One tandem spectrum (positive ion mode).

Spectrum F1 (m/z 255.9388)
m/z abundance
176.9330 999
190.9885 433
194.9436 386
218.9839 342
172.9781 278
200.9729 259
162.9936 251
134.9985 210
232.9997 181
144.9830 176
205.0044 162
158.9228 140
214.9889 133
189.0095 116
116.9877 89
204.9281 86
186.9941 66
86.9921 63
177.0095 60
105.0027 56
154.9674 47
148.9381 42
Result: Reads as inorganic or metal-containing ion. This scan alone may not settle the call. tR 0.7 min.

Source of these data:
Sample origin: Piper
Acquired on: Orbitrap ID-X
Preparation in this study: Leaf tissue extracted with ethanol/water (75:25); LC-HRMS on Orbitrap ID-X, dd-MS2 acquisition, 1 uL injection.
Extract: ethanol/water 75:25
Method: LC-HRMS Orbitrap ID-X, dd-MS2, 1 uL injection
Material: leaf
Data set: Piper Plants LC-HRMS Screening
